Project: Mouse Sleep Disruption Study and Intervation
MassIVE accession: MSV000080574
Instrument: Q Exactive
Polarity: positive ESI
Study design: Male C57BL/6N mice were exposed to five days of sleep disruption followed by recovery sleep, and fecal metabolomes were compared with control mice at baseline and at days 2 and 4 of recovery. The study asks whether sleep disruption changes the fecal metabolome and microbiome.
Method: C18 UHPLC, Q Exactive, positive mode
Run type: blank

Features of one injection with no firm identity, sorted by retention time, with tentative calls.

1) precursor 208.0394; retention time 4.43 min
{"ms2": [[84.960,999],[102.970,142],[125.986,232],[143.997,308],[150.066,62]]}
Reads as calcium adduct ion (CaC7H10N3O2+). Estimated probability 0.80.

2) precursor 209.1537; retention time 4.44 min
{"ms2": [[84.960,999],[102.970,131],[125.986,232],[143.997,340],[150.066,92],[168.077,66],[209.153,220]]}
Ion formula probably C13H21O2+. Another ion of the same compound would help confirm this. Some main peaks are unassigned, so the spectrum may be mixed.

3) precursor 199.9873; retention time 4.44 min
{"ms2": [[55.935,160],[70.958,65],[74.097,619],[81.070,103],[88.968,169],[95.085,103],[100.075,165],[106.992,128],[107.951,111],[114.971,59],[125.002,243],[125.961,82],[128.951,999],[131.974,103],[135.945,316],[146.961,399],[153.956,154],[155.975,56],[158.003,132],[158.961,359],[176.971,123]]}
Reads as inorganic or metal-containing ion. Estimated probability 0.80.

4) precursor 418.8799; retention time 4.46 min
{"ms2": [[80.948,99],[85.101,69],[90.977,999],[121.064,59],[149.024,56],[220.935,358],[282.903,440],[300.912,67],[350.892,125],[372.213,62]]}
Reads as inorganic or metal-containing ion. Estimated probability 0.80.

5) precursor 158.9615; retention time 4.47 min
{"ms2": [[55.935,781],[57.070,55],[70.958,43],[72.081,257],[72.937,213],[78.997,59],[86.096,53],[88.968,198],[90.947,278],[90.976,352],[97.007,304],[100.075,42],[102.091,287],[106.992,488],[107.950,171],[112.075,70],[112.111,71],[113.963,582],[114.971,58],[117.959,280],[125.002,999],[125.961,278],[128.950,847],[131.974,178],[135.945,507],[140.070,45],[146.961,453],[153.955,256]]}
Reads as inorganic or metal-containing ion. Estimated probability 0.80.

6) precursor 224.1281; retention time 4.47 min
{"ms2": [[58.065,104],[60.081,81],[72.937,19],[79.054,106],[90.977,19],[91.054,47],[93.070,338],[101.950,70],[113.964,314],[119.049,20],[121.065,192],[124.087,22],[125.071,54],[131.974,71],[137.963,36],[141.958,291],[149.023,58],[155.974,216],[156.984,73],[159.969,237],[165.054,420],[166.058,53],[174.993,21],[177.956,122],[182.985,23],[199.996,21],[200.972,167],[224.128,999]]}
Ion formula C12H18NO3+; adduct and structure open.

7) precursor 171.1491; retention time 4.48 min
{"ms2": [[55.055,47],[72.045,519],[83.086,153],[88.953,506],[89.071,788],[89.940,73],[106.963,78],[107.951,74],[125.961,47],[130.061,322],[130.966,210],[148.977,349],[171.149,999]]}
Ion C9H19N2O+, likely [M+H]+ of C9H18N2O; structure open. Estimated probability 0.88.
Possible structures for C9H18N2O [M+H]+ (probability): 3-Cyclohexyl-1,1-dimethylurea, CN(C)C(=O)NC1CCCCC1 (0.32); 1-Cyclohexyl-3-ethylurea, CCNC(=O)NC1CCCCC1 (0.04); not listed (0.64)
Peak assignments: 55.055 C4H7+; 72.045 C3H6NO+ (loss of C6H13N); 83.086 C6H11+ (loss of C3H8N2O); 89.071 C3H9N2O+ (loss of C6H10); 171.149 precursor

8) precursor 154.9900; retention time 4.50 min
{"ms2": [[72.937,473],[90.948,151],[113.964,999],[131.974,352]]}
Reads as inorganic or metal-containing ion. Estimated probability 0.80.

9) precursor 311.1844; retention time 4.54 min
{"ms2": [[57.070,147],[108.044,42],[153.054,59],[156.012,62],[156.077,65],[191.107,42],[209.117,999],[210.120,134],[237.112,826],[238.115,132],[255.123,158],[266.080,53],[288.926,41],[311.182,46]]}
Ion C17H27O5+, likely [M+H]+ of C17H26O5; structure open. Estimated probability 0.80.
Peak assignments: 57.070 C4H9+; 153.054 C8H9O3+; 191.107 C12H15O2+; 209.117 C12H17O3+; 237.112 C13H17O4+ (loss of C4H10O); 255.123 C13H19O5+ (loss of C4H8); 311.182 precursor

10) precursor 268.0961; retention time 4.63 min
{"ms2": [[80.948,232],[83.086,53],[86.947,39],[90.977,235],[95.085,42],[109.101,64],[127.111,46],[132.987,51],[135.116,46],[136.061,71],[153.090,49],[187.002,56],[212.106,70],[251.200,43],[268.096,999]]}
Ion formula probably C16H14NO3+. A better scan would help confirm this.

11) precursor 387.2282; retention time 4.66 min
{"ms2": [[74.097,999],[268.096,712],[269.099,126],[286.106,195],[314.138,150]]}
Ion C22H31N2O4+, likely [M+H]+ of C22H30N2O4; structure open. Estimated probability 0.89.
Peak assignments: 74.097 C4H12N+; 286.106 C16H16NO4+; 314.138 C18H20NO4+ (loss of C4H11N)

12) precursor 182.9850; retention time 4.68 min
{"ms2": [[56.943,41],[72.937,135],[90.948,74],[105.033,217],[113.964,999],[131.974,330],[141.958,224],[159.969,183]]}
Reads as inorganic or metal-containing ion. Estimated probability 0.80.

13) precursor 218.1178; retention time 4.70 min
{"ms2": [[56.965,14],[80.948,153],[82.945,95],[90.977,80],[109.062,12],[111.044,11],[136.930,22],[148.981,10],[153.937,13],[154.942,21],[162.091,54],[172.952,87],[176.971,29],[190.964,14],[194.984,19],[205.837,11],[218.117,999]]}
Reads as inorganic or metal-containing ion. Estimated probability 0.80.

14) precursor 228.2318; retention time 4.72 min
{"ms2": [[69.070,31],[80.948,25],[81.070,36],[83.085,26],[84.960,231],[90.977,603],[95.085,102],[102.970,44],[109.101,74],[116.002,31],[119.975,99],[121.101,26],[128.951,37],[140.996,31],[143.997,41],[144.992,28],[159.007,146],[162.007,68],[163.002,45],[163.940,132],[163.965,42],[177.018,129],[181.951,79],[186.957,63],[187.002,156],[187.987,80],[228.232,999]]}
Ion formula probably C14H30NO+. This spectrum alone may not be enough to confirm it. Some main peaks are unassigned, so the spectrum may be mixed.

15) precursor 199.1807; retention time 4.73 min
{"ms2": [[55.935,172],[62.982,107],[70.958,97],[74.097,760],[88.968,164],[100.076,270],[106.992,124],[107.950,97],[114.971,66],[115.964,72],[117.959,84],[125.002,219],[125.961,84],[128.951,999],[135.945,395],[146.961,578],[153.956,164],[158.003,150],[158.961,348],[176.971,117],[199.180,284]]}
Ion formula probably C11H23N2O+. A better scan would help confirm this. Some main peaks are unassigned, so the spectrum may be mixed.

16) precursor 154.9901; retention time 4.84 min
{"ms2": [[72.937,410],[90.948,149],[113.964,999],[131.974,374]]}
Reads as inorganic or metal-containing ion. Estimated probability 0.80.

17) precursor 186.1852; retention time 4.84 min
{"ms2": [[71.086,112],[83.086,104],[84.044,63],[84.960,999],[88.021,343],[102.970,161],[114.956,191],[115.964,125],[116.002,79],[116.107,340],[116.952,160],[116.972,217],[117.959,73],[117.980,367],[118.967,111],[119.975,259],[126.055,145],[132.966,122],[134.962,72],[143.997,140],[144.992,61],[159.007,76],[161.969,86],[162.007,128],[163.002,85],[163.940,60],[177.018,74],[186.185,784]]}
Ion C11H24NO+, likely [M+H]+ of C11H23NO; structure open. Some main peaks are unassigned, so the spectrum may be mixed.

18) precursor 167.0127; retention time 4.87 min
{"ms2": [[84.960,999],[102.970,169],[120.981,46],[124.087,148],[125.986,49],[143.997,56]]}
Reads as inorganic or metal-containing ion. Estimated probability 0.80.

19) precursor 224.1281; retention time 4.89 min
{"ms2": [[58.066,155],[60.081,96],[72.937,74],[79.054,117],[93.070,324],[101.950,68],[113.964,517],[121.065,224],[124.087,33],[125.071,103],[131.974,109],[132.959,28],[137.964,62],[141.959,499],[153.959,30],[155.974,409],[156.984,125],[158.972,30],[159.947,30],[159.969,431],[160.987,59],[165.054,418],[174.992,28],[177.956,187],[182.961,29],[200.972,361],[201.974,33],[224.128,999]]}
Ion formula C12H18NO3+; adduct and structure open. A better scan would help confirm this. Some main peaks are unassigned, so the spectrum may be mixed.
